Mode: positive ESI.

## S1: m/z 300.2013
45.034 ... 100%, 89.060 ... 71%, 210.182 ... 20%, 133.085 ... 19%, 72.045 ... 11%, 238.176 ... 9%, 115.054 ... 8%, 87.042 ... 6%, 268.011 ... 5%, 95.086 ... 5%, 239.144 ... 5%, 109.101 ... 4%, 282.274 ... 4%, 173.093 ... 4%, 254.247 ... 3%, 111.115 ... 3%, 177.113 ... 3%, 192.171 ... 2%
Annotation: Likely Hexaethylene glycol, OCCOCCOCCOCCOCCOCCO (C12H26O7, [M+NH4]+). It comes off at 7842 s.
Structure candidates for C12H26O7 [M+NH4]+, most likely first: Hexaethylene glycol, OCCOCCOCCOCCOCCOCCO, p=87%; none of these, p=13%
Peaks: m/z 133.085 C6H13O3+ (piece *CCOCCOCCO); m/z 115.054 C9H7+; m/z 109.101 C8H13+; m/z 95.086 C7H11+; m/z 89.060 C4H9O2+ (piece *CCOCCO); m/z 45.034 C2H5O+

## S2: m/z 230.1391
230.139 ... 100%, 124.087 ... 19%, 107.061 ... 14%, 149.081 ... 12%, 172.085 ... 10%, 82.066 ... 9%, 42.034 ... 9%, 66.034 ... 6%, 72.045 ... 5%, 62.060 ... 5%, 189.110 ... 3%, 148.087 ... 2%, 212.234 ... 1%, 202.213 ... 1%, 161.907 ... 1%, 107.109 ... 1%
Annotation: Ion formula probably C12H16N5+. It comes off at 7844 s.
Peaks: m/z 230.139 C12H16N5+ (precursor); m/z 149.081 C7H9N4+ (loss of C5H7N); m/z 148.087 C8H10N3+ (loss of C4H6N2); m/z 124.087 C6H10N3+; m/z 107.061 C6H7N2+; m/z 82.066 C5H8N+; m/z 66.034 C4H4N+; m/z 42.034 C2H4N+

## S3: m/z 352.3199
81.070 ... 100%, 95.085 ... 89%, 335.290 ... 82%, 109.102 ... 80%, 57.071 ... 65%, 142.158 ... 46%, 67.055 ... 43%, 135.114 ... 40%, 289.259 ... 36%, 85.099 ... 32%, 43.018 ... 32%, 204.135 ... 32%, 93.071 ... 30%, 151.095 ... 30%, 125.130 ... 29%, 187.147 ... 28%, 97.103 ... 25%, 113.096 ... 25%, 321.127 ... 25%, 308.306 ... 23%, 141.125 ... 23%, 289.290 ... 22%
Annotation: Ion formula probably C22H42NO2+. It comes off at 7852 s.
Peaks: m/z 289.290 C21H37+ (loss of CH5NO2); m/z 187.147 C14H19+; m/z 142.158 C9H20N+; m/z 113.096 C7H13O+; m/z 109.102 C8H13+; m/z 95.085 C7H11+; m/z 81.070 C6H9+; m/z 67.055 C5H7+; m/z 57.071 C4H9+; m/z 43.018 C2H3O+

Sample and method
Sample origin: Homo sapiens
MS platform: 6545 Q-TOF LC/MS
Title: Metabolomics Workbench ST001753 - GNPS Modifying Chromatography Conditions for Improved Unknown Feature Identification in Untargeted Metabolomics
Tags: GNPS
